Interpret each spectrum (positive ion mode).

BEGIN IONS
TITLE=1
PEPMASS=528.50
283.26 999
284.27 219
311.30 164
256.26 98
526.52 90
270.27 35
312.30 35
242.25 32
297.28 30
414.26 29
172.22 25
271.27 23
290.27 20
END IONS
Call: Ion formula probably C32H66NO4+. A better scan would help confirm this. It comes off at 538 s.

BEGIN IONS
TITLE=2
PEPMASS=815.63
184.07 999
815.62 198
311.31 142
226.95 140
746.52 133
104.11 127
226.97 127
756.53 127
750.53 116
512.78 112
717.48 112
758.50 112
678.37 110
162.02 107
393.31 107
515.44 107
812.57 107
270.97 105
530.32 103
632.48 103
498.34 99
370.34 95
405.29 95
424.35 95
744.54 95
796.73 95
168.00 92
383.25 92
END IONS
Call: Ion formula probably C45H88N2O8P+. It comes off at 575 s.

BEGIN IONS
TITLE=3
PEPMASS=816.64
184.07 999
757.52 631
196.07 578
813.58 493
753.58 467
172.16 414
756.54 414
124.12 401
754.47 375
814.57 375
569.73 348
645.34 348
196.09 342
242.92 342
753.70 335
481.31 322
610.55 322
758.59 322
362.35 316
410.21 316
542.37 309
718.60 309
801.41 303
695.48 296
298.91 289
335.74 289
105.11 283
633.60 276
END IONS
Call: Ion formula probably C46H91NO8P+. It comes off at 585 s.

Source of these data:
Organism listed for the study: Bryozoan and Tunicates
MS platform: maXis
Study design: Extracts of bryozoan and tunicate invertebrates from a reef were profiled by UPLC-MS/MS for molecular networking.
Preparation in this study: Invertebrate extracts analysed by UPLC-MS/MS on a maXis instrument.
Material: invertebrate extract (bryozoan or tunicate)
Method: UPLC-MS/MS, maXis
Project: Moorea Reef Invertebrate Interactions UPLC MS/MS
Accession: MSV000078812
